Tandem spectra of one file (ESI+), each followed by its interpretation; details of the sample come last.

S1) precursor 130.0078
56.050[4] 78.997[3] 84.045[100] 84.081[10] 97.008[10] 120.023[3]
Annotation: Formula: undetermined. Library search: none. tR 391 s.

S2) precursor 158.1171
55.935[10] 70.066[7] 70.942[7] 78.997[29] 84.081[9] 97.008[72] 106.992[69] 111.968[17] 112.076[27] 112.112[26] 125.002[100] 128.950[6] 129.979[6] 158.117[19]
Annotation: Ion formula probably C8H16NO2+. Some main peaks are unassigned, so the spectrum may be mixed. tR 394 s.

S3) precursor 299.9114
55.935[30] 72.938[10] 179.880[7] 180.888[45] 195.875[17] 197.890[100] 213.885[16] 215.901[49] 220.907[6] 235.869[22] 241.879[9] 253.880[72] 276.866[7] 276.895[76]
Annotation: Reads as inorganic or metal-containing ion. tR 388 s.

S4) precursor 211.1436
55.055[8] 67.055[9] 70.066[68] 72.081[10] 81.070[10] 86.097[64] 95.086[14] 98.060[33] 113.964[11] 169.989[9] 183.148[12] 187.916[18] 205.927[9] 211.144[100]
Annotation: Tentatively Cyclo(proline-leucine), CC(C)CC1NC(=O)C2CCCN2C1=O or a related isomer (C11H18N2O2, [M+H]+). Class: Carboxylic acids and derivatives. tR 389 s.
Peaks:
55.055 = C4H7+ (loss of C7H12N2O2)
67.055 = C5H7+ (loss of C6H12N2O2)
70.066 = C4H8N+ (loss of C7H11NO2)
72.081 = C4H10N+ (loss of C7H9NO2)
81.070 = C6H9+ (loss of C5H10N2O2)
86.097 = C5H12N+ (loss of C6H7NO2)
95.086 = C7H11+ (loss of C4H8N2O2)
98.060 = C5H8NO+ (loss of C6H11NO)
183.148 = C10H19N2O+ (loss of CO)
211.144 = C11H19N2O2+ (precursor)
Candidates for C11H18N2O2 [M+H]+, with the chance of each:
Cyclo(proline-leucine), CC(C)CC1NC(=O)C2CCCN2C1=O: 0.70
none of these: 0.30

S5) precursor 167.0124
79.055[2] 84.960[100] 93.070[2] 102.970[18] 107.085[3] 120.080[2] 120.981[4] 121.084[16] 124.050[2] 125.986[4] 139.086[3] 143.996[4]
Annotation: Reads as inorganic or metal-containing ion. tR 395 s.

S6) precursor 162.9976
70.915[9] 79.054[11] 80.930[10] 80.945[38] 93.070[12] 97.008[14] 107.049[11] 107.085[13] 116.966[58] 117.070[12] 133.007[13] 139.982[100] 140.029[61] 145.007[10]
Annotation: Formula: undetermined. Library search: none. tR 394 s.

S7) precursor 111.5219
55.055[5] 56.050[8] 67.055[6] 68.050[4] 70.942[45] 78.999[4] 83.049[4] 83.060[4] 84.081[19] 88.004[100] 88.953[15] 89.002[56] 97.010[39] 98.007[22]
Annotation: Formula: undetermined. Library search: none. tR 388 s.

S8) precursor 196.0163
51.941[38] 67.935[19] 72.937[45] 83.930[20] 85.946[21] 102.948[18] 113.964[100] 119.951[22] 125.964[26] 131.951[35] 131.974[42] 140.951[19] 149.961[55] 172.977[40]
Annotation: Reads as inorganic or metal-containing ion. tR 394 s.

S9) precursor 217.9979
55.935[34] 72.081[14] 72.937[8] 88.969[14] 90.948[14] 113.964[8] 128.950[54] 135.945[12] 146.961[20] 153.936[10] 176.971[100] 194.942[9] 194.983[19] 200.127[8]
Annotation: Reads as inorganic or metal-containing ion. tR 390 s.

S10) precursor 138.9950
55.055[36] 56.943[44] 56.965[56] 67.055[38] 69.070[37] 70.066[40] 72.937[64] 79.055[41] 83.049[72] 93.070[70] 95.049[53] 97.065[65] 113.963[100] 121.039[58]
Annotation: Reads as inorganic or metal-containing ion. A better scan would help confirm this. tR 396 s.

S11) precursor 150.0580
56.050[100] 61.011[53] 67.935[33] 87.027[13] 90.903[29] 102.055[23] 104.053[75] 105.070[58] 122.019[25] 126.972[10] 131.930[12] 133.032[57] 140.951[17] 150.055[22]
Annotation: Tentatively Methionine, CSCCC(N)C(=O)O or a related isomer (C5H11NO2S, [M+H]+). Class: Carboxylic acids and derivatives. tR 389 s.
Peaks:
56.050 = C3H6N+ (loss of C2H6O2S)
61.011 = C2H5S+ (loss of C3H7NO2)
87.027 = C4H7S+ (loss of CH5NO2)
102.055 = C4H8NO2+ (loss of CH4S)
104.053 = C4H10NS+ (loss of CH2O2)
133.032 = C5H9O2S+ (loss of NH3)
Candidates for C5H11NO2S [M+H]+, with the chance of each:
Methionine, CSCCC(N)C(=O)O: 0.41
none of these: 0.59

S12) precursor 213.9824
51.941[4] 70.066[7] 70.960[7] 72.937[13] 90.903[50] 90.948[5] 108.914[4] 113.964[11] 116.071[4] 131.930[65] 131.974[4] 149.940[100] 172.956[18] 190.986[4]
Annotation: Reads as inorganic or metal-containing ion. tR 390 s.

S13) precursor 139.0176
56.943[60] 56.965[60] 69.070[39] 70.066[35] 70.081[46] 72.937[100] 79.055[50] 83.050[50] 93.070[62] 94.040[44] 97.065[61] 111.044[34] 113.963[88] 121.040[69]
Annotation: Reads as inorganic or metal-containing ion. A better scan would help confirm this. tR 392 s.

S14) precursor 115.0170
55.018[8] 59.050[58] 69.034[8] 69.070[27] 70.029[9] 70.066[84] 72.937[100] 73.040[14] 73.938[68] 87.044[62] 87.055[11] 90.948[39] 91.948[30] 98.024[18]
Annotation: Formula: undetermined. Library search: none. tR 393 s.

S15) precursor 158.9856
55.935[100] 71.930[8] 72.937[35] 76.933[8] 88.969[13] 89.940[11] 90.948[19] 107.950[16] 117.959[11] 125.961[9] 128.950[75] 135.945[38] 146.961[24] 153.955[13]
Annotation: Reads as inorganic or metal-containing ion. tR 393 s.

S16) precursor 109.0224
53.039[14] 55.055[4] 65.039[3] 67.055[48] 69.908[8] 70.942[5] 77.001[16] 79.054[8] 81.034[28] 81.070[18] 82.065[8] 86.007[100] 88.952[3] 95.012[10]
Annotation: Formula: undetermined. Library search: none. tR 397 s.

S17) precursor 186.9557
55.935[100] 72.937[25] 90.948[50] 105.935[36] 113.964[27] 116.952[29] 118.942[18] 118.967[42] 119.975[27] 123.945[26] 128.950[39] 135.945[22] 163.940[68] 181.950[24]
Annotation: Reads as inorganic or metal-containing ion. tR 397 s.

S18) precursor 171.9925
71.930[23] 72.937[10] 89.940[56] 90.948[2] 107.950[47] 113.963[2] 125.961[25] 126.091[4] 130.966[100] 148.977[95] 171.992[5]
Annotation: Reads as inorganic or metal-containing ion. tR 395 s.

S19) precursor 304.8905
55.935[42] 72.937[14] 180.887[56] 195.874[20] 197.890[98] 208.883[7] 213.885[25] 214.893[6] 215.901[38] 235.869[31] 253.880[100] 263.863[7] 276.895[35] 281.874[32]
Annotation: Reads as inorganic or metal-containing ion. tR 396 s.

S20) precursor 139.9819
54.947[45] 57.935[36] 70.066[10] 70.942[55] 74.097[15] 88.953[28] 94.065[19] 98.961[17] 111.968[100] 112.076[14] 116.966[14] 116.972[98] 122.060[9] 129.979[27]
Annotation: Reads as inorganic or metal-containing ion. tR 390 s.

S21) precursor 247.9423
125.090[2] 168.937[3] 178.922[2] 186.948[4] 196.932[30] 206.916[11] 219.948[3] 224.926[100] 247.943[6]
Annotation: Reads as inorganic or metal-containing ion. tR 395 s.

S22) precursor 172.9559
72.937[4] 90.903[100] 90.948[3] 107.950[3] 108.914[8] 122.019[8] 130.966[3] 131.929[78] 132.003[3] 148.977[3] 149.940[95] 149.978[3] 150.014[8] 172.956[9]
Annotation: Reads as inorganic or metal-containing ion. tR 388 s.

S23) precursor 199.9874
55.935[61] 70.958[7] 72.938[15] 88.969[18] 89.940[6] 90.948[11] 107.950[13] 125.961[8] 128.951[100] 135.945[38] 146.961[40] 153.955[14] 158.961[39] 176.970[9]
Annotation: Reads as inorganic or metal-containing ion. tR 391 s.

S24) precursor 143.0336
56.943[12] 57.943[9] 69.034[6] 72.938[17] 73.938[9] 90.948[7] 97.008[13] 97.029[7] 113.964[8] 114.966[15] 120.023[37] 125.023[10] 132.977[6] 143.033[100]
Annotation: Neutral losses: H2O to 125.023, CH2O2 to 97.029, C2H2O3 to 69.034. By mass alone: 125.023 C6H5O3+, 97.029 C5H5O2+, 69.034 C4H5O+. Formula: undetermined. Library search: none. tR 395 s.

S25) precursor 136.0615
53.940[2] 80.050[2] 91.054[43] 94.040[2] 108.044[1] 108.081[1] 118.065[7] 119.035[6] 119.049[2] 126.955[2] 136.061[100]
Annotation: The ion is C5H6N5+. tR 388 s.

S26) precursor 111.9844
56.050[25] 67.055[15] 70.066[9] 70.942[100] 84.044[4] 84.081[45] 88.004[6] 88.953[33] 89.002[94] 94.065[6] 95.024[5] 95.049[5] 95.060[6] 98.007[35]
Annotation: Formula: undetermined. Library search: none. tR 392 s.

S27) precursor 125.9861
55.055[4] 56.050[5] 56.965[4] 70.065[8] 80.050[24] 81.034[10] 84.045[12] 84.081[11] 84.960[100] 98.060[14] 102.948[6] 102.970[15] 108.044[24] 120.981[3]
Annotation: Reads as calcium adduct ion (CaC3H4NO2+). tR 393 s.

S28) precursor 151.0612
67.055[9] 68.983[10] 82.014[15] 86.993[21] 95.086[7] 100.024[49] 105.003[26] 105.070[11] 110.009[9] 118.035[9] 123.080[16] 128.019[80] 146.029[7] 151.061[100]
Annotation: Likely formula C6H6N4O ([M+H]+, ion C6H7N4O+). Some main peaks are unassigned, so the spectrum may be mixed. tR 388 s.

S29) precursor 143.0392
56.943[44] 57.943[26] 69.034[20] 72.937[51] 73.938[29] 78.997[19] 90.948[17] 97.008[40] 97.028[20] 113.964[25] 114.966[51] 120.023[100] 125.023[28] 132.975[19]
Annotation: By mass alone: 69.034 C4H5O+. Formula: undetermined. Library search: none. tR 394 s.

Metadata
MS platform: Q Exactive Plus
Preparation in this study: Standard at 10 uM in 100% LC-MS-grade methanol, run on a C8 column, Q Exactive Plus.
Sample: dose: 10 uM; extract: 100% LC-MS-grade methanol; method: C8 column, Q Exactive Plus; run type: standard; material: octadecenamide
Dataset: Wildling Project Octadecenamide Standard
